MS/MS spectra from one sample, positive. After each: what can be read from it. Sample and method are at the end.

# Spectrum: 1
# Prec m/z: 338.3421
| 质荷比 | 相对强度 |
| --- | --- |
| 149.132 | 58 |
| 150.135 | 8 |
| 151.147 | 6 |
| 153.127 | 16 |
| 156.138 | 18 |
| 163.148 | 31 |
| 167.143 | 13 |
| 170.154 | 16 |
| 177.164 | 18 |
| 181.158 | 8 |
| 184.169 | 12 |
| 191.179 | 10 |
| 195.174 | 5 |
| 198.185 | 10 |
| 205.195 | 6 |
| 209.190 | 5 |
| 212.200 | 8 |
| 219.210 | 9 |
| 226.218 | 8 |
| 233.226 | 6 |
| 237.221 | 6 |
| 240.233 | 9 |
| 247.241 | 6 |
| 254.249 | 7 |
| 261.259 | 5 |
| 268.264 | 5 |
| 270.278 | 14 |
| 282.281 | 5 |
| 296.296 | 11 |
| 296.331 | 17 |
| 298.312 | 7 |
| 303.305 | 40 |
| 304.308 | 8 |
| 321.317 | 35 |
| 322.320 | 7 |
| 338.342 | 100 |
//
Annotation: A weak lead: FA 22:1 amide, C22H43NO, [M+H]+. Estimated probability 0.70. Eluted at 343 s.
Peaks: 149.132 C11H17+ loss of C11H27NO | 153.127 C10H17O+ loss of C12H27N | 156.138 C9H18NO+ loss of C13H26 | 163.148 C12H19+ loss of C10H25NO | 167.143 C11H19O+ loss of C11H25N | 170.154 C10H20NO+ loss of C12H24 | 177.164 C13H21+ loss of C9H23NO | 181.158 C12H21O+ loss of C10H23N | 184.169 C11H22NO+ loss of C11H22 | 195.174 C13H23O+ loss of C9H21N | 198.185 C12H24NO+ loss of C10H20 | 209.190 C14H25O+ loss of C8H19N | 212.200 C13H26NO+ loss of C9H18 | 237.221 C16H29O+ loss of C6H15N | 270.278 C17H36NO+ loss of C5H8 | 296.331 C20H42N+ loss of C2H2O | 303.305 C22H39+ loss of H2O + NH3 | 338.342 C22H44NO+ precursor

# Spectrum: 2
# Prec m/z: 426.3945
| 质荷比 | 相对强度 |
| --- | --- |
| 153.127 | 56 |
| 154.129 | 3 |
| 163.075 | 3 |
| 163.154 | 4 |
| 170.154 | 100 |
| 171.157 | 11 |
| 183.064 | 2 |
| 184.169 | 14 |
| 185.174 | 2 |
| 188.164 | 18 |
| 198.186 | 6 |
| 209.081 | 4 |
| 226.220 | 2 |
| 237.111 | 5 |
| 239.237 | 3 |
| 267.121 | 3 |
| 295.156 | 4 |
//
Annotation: [M+H]+ of C26H51NO3; a weak lead is [(3R)-1-amino-1-oxotetradecan-3-yl] dodecanoate, CCCCCCCCCCCC(=O)OC(CCCCCCCCCCC)CC(N)=O or something close to it. Estimated probability 0.50. Eluted at 352 s.
Peaks: 153.127 C10H17O+ | 170.154 C10H20NO+ | 184.169 C11H22NO+ | 188.164 C10H22NO2+

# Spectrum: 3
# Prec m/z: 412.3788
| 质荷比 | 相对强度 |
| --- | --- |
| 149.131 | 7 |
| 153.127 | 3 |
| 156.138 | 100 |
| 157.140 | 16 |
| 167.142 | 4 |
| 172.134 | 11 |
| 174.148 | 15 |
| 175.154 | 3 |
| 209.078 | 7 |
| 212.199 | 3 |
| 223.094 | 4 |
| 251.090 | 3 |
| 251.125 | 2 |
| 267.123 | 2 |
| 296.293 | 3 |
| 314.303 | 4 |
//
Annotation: C25H50NO3+; most likely C25H49NO3 as [M+H]+. No structure assigned. Likely class: Fatty Acyls. A better scan would help confirm this. Estimated probability 0.92. Eluted at 352 s.
Peaks: 149.131 C11H17+ | 156.138 C9H18NO+ | 172.134 C9H18NO2+ | 174.148 C9H20NO2+
Chance of each structure for C25H49NO3 [M+H]+: 12-(tridecanoylamino)dodecanoic acid, CCCCCCCCCCCCC(=O)NCCCCCCCCCCCC(=O)O 0.25 | CCCCCCCCCCCCC(=O)OC(CCCCCCCCC)CC(N)=O (in silico) 0.07 | other 0.68

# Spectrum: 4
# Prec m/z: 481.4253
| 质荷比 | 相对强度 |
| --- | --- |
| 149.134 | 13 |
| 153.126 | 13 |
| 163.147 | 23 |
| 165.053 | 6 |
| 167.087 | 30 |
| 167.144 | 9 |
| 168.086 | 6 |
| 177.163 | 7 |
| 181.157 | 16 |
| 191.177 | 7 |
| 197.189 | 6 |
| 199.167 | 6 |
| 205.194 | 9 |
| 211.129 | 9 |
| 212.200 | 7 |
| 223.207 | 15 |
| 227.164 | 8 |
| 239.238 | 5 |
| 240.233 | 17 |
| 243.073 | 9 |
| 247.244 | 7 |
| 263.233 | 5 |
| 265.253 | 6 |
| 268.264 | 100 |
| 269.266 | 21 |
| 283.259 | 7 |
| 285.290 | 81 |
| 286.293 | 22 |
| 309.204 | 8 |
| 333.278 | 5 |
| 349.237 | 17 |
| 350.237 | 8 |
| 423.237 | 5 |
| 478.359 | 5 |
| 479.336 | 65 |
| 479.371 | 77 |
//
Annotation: The ion is C30H57O4+. A better scan would help confirm this. Much of the strong signal is not assigned to this ion. Eluted at 355 s.

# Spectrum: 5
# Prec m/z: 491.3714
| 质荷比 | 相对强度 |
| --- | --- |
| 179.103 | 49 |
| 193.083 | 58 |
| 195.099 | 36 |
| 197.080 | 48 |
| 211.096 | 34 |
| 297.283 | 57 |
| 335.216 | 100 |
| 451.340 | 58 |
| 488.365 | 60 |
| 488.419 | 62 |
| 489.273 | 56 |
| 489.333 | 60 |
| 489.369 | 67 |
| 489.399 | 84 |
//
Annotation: Best ion formula, uncertain: C28H52NaO5+. This ion alone may not settle the call. Eluted at 359 s.

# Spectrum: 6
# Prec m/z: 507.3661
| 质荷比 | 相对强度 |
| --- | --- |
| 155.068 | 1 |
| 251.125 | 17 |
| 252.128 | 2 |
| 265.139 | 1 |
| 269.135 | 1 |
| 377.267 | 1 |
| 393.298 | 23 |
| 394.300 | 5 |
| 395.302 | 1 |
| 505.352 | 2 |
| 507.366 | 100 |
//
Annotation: C28H52NaO6+; most likely C28H52O6 as [M+Na]+. No structure assigned. Estimated probability 0.83. Eluted at 366 s.
Peaks: 251.125 C12H20NaO4+ | 393.298 C22H42NaO4+ loss of C6H10O2 | 507.366 C28H52NaO6+ precursor

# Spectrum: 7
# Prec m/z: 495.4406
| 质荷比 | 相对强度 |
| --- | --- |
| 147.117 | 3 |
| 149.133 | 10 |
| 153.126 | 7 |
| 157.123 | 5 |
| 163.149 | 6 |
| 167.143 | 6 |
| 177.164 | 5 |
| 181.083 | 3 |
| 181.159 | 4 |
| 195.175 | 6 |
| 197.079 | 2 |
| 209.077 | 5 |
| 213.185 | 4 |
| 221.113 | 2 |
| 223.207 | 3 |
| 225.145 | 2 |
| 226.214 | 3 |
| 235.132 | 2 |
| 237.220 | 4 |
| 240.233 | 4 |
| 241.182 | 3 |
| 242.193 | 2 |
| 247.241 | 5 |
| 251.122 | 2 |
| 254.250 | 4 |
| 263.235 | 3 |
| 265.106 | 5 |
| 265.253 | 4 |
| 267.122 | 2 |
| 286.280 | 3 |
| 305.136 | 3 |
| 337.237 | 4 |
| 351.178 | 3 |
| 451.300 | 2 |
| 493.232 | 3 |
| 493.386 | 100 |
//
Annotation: Best ion formula, uncertain: C31H59O4+. Much of the strong signal is not assigned to this ion. Eluted at 370 s.

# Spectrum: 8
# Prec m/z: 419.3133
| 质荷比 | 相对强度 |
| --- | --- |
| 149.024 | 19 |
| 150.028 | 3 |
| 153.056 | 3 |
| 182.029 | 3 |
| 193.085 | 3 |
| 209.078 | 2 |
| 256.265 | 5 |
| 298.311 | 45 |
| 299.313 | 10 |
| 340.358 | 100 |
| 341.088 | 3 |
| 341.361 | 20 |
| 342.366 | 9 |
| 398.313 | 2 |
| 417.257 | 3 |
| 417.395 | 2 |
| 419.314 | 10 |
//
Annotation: Best ion formula, uncertain: C24H44NaO4+. A better scan would help confirm this. Much of the strong signal is not assigned to this ion. Eluted at 371 s.

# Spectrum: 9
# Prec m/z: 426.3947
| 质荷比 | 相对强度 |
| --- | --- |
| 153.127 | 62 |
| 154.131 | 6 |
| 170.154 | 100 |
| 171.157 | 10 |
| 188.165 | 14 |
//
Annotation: [M+H]+ of C26H51NO3; a weak lead is [(3R)-1-amino-1-oxotetradecan-3-yl] dodecanoate, CCCCCCCCCCCC(=O)OC(CCCCCCCCCCC)CC(N)=O or something close to it. Likely class: Fatty Acyls. Estimated probability 0.51. Eluted at 372 s.
Peaks: 153.127 C10H17O+ | 170.154 C10H20NO+ | 188.165 C10H22NO2+

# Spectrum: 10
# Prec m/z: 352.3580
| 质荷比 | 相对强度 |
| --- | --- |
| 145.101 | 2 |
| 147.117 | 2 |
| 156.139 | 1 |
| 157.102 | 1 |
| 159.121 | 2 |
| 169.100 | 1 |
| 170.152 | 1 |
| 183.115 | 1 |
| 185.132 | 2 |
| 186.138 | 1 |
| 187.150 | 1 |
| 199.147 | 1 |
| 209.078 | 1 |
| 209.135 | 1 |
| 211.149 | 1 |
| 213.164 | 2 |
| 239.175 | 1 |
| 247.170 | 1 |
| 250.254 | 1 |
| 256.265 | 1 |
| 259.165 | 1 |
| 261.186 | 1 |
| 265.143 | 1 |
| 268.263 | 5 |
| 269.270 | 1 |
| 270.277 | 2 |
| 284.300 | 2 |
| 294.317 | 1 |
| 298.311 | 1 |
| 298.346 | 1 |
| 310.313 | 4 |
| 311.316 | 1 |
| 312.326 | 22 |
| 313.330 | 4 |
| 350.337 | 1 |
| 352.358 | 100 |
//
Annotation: Best ion formula, uncertain: C23H46NO+. Estimated probability 0.53. Eluted at 373 s.
Peaks: 147.117 C11H15+ | 268.263 C17H34NO+ loss of C6H12 | 298.311 C19H40NO+ loss of C4H6 | 298.346 C20H44N+ loss of C3H2O | 312.326 C20H42NO+ loss of C3H4 | 352.358 C23H46NO+ precursor

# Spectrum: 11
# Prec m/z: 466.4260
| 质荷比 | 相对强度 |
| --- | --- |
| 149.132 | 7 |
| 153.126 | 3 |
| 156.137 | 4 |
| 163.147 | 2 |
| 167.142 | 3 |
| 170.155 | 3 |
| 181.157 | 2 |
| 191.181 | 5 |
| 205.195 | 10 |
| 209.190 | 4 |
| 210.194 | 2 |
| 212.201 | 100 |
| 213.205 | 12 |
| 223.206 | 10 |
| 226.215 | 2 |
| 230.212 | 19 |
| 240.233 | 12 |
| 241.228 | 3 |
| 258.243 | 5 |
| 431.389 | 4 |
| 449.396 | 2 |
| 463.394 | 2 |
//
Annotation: Best ion formula, uncertain: C29H56NO3+. Estimated probability 0.77. Eluted at 376 s.
Peaks: 149.132 C11H17+ | 205.195 C15H25+ | 209.190 C14H25O+ | 212.201 C13H26NO+ | 223.206 C15H27O+ | 230.212 C13H28NO2+ | 258.243 C15H32NO2+

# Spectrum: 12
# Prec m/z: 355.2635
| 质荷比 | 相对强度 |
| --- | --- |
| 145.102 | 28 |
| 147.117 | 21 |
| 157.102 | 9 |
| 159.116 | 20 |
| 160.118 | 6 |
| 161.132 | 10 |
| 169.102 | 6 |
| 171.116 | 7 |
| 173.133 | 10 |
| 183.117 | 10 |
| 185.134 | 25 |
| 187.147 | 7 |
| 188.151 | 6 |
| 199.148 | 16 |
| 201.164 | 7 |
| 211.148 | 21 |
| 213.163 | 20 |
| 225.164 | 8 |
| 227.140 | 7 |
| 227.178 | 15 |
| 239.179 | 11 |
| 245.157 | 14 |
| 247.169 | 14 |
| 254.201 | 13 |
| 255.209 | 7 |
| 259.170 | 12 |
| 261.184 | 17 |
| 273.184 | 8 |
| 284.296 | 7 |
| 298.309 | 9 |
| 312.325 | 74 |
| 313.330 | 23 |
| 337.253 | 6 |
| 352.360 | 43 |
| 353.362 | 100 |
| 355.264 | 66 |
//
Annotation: The ion is C24H35O2+. May be an in-source fragment. Eluted at 381 s.

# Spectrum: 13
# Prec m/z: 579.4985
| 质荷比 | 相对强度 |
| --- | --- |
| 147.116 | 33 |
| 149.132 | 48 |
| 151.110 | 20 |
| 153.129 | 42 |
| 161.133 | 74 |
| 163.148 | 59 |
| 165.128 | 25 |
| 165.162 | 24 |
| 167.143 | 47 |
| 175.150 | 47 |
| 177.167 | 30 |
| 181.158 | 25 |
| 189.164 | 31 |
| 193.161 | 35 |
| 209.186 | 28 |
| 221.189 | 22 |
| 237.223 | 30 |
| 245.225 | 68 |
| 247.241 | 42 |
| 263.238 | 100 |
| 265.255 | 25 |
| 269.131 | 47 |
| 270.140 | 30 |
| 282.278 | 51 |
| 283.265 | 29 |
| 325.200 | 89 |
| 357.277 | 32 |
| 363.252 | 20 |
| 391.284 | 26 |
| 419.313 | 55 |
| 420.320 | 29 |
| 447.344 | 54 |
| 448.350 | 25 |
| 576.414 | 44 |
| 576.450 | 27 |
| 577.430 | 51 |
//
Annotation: C36H67O5+; most likely C36H66O5 as [M+H]+. No structure assigned. Eluted at 382 s.

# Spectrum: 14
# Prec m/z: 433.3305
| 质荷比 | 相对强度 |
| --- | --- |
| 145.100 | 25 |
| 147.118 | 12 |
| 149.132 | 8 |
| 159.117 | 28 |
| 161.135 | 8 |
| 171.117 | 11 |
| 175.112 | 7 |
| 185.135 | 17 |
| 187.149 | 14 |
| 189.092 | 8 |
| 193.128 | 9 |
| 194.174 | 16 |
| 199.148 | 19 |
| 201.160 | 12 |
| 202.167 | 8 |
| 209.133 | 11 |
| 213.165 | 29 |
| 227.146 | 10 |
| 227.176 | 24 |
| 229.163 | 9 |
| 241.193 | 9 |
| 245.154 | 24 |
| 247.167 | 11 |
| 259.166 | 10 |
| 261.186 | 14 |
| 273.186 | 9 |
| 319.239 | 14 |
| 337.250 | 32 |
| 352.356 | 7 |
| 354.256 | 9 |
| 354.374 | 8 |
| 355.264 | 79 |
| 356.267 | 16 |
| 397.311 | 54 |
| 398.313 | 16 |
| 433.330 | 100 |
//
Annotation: The ion is C27H45O4+. Eluted at 383 s.

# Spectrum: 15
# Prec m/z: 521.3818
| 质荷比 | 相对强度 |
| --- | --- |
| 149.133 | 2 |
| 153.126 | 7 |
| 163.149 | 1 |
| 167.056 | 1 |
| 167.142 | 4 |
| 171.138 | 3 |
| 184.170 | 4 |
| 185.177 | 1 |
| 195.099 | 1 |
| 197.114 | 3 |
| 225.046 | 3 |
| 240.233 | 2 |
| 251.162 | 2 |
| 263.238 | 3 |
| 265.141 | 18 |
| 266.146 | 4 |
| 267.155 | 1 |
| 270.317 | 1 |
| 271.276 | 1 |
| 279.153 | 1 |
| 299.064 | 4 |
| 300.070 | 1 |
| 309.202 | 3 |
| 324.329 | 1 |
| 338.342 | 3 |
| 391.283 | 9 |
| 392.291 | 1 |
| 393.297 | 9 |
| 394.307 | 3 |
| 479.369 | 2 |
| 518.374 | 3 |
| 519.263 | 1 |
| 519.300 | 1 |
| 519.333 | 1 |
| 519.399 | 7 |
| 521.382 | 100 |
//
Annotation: C29H54NaO6+; most likely C29H54O6 as [M+Na]+. No structure assigned. A better scan would help confirm this. Estimated probability 0.73. Eluted at 388 s.
Peaks: 149.133 C11H17+ | 153.126 C8H18NaO+ | 163.149 C12H19+ | 167.142 C11H19O+ | 171.138 C10H19O2+ | 195.099 C9H16NaO3+ | 197.114 C9H18NaO3+ | 251.162 C13H24NaO3+ | 265.141 C13H22NaO4+ | 393.297 C22H42NaO4+ loss of C7H12O2 | 394.307 C24H42O4+• | 479.369 C27H52NaO5+ loss of C2H2O | 521.382 C29H54NaO6+ precursor

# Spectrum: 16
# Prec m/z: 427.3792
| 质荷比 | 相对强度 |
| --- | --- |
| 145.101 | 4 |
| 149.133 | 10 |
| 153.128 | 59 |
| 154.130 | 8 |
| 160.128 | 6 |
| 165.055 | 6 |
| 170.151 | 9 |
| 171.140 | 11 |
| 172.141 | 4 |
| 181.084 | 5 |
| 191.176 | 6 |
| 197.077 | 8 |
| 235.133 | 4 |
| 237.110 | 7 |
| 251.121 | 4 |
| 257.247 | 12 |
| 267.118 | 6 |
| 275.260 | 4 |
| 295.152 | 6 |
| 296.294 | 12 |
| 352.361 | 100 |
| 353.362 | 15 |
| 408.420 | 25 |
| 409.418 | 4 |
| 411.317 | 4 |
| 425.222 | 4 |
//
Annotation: Best ion formula, uncertain: C26H51O4+. Much of the strong signal is not assigned to this ion. Eluted at 388 s.

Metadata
MS platform: maXis
Study design: Synthetic mixtures of acyl esters were made by esterification with fatty acids of different chain lengths and analysed by LC-MS/MS to create reference MS/MS spectra. These spectra support reverse metabolomics searches of public data. No biological comparison is designed.
Material: synthetic acyl ester mixture with fatty acid C16:0
Method: LC-MS/MS, maXis Q-ToF, positive mode
Run type: standard
Dataset: Synthetic mixtures of acyl esters
Repository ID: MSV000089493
